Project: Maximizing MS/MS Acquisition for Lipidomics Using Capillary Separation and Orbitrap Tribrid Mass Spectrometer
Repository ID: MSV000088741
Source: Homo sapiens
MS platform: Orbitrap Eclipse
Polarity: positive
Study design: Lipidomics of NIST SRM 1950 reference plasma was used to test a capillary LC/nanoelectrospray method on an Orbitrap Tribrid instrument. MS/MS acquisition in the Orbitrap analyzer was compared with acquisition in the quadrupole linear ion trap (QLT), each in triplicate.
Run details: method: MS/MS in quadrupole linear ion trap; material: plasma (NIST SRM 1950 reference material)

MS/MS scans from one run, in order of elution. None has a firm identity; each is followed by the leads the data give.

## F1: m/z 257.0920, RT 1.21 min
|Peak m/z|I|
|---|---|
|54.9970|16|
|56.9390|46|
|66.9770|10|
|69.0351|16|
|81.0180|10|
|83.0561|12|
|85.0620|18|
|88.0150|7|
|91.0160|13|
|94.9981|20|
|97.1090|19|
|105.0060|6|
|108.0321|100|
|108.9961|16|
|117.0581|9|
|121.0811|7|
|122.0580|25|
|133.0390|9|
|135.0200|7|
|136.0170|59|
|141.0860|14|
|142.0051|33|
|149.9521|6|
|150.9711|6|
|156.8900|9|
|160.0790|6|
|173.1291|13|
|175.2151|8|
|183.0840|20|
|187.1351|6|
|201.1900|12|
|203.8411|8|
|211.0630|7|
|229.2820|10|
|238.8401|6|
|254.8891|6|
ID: Ion formula probably C14H13N2O3+.

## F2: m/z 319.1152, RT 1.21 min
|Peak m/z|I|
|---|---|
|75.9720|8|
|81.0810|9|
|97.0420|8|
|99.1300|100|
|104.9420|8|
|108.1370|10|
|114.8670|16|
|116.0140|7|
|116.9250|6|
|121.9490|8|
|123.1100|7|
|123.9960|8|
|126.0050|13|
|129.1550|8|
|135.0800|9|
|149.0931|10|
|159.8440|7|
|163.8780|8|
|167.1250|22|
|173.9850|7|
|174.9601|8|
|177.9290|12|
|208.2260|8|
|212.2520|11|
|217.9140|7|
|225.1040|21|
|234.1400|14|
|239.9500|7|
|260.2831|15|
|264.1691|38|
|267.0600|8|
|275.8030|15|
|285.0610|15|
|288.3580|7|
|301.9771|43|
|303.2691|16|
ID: Ion formula probably C15H20NaO6+. This ion alone may not settle the call. Some main peaks are unassigned, so the spectrum may be mixed.

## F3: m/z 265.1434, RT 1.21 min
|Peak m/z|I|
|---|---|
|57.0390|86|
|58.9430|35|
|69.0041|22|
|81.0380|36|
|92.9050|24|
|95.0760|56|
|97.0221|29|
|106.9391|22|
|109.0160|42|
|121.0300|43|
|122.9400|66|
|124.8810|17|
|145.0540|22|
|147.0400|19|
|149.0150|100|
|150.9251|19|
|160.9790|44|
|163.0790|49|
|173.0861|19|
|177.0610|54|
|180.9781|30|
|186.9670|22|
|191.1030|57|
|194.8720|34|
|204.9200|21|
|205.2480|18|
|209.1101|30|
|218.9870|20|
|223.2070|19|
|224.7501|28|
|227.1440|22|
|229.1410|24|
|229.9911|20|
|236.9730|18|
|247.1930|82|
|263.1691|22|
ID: Ion formula probably C15H21O4+. Some main peaks are unassigned, so the spectrum may be mixed.

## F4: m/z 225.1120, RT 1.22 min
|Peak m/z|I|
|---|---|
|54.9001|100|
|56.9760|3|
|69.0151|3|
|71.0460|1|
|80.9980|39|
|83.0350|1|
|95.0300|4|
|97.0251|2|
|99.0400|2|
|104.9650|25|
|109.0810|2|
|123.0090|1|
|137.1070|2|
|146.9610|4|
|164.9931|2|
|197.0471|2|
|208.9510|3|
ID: The ion is C12H17O4+. This scan alone may not settle the call.

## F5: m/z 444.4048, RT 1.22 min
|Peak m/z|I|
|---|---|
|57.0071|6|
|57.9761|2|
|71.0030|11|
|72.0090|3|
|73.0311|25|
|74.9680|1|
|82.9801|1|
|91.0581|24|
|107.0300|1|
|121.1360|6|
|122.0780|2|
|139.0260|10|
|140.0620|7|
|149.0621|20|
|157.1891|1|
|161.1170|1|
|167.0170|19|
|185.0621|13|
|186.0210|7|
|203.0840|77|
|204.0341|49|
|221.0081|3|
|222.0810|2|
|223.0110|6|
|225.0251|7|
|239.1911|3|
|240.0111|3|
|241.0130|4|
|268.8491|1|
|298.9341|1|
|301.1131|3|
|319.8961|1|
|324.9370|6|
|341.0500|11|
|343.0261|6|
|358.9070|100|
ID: Ion formula probably C26H54NO4+. This scan alone may not settle the call. Some main peaks are unassigned, so the spectrum may be mixed.

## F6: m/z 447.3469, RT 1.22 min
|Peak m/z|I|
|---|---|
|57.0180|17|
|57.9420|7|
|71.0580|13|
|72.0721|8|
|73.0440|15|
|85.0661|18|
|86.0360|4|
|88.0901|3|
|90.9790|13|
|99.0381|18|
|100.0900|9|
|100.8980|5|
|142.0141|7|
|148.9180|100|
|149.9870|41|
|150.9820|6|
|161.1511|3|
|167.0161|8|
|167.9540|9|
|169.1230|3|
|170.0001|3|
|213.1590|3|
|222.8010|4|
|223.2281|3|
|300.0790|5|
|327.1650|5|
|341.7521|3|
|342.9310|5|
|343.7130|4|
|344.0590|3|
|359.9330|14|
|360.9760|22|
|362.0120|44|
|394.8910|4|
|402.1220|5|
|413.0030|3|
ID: Ion formula probably C28H47O4+. Some main peaks are unassigned, so the spectrum may be mixed.

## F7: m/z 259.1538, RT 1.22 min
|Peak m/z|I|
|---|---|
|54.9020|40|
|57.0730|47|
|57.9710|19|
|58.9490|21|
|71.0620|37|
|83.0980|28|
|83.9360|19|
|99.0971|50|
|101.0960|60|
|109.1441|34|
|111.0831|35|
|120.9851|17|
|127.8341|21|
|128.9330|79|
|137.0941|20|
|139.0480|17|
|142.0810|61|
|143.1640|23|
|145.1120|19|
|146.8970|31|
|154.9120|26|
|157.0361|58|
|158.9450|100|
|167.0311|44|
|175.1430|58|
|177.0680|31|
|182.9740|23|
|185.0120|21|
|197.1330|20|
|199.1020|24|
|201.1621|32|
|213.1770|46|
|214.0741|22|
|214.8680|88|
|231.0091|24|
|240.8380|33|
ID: Unknown.

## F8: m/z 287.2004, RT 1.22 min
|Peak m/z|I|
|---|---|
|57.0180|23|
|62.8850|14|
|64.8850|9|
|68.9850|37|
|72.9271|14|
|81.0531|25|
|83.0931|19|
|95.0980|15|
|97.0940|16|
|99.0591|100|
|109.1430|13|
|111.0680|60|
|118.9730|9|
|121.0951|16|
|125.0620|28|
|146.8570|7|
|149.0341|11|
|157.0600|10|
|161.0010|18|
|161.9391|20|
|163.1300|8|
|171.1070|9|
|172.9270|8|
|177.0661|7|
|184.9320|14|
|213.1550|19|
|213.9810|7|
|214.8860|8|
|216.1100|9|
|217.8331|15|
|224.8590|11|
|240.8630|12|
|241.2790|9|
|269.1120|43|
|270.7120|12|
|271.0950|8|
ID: Unknown.

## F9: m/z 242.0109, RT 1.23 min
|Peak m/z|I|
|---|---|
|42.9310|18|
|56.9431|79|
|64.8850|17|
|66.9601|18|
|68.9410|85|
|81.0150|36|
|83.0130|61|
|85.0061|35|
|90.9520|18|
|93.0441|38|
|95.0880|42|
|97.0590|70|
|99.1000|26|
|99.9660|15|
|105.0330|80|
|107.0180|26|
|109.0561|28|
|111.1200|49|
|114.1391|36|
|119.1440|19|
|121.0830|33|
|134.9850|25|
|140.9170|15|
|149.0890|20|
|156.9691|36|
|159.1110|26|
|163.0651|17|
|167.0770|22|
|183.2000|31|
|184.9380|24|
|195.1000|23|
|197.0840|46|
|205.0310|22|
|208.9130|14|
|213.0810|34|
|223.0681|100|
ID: Unknown.

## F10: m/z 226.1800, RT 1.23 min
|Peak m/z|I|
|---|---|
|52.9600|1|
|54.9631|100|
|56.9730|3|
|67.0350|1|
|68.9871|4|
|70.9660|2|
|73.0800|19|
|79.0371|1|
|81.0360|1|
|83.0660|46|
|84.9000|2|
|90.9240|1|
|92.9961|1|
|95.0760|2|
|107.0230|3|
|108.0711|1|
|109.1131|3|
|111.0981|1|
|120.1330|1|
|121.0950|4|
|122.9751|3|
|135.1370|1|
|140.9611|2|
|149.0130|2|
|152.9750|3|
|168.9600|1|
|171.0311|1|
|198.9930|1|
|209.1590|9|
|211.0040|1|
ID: Ion formula probably C13H24NO2+. Some main peaks are unassigned, so the spectrum may be mixed.

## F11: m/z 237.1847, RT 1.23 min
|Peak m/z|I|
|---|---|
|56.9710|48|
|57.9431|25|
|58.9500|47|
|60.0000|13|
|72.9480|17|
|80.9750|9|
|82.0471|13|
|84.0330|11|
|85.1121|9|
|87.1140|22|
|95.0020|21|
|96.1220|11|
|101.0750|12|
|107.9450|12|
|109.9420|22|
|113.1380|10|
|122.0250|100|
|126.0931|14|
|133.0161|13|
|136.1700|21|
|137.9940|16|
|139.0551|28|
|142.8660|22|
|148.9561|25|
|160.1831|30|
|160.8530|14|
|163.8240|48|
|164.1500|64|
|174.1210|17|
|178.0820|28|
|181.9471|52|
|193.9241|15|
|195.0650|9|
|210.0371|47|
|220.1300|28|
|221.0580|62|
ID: Ion formula probably C15H25O2+. Some main peaks are unassigned, so the spectrum may be mixed.

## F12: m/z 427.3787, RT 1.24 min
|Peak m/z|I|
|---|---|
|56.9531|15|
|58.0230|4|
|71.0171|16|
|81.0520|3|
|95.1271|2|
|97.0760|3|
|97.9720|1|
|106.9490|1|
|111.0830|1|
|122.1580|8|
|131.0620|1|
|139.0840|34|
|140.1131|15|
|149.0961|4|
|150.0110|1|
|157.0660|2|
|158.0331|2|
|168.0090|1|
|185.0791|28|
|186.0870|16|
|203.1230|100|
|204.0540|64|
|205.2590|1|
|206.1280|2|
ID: The ion is C26H51O4+. This scan alone may not settle the call. Some main peaks are unassigned, so the spectrum may be mixed.

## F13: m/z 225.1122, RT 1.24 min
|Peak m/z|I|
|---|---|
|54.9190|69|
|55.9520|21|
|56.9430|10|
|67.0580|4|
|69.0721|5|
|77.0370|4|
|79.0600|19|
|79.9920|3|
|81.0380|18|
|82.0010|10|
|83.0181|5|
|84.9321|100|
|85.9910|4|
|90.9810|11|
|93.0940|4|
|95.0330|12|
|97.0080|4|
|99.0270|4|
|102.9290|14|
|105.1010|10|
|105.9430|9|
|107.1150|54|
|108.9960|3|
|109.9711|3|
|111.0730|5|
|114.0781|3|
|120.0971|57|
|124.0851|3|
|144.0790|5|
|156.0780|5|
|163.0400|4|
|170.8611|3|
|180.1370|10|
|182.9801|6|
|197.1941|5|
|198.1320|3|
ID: The ion is C12H17O4+. This scan alone may not settle the call. Some main peaks are unassigned, so the spectrum may be mixed.

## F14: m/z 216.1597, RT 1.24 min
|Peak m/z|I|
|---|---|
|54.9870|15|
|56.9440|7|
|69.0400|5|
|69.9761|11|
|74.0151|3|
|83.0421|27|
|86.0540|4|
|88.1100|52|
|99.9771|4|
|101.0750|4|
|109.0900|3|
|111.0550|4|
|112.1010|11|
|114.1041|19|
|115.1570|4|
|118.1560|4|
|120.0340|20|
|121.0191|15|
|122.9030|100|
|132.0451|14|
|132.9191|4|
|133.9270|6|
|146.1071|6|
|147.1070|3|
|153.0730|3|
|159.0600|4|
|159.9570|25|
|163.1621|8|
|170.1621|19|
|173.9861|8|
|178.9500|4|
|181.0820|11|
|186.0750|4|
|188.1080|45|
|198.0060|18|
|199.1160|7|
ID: Ion formula probably C11H22NO3+. Some main peaks are unassigned, so the spectrum may be mixed.

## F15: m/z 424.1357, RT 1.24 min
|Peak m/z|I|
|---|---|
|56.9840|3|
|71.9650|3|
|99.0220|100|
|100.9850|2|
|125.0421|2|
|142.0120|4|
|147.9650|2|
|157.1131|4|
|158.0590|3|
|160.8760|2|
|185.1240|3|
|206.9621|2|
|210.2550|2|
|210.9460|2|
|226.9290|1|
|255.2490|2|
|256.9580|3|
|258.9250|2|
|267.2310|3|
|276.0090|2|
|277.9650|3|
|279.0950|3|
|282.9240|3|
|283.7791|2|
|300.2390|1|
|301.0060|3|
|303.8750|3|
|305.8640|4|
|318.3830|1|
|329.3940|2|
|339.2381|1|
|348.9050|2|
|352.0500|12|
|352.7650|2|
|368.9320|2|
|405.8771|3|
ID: Ion formula probably C19H26N3O4S2+.

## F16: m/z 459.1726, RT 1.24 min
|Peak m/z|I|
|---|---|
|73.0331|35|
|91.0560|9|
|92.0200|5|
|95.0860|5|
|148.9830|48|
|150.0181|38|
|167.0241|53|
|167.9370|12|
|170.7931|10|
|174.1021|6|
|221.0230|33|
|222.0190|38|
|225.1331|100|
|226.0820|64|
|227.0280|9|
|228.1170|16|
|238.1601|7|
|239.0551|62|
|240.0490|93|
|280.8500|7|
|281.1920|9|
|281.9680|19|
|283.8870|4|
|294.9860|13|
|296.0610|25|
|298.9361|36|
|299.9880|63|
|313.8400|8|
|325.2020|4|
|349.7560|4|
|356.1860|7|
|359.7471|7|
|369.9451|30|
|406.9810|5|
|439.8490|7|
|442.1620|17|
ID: Ranked ion formulas (unconfirmed): C18H27N4O10+ (60% of fragment height).
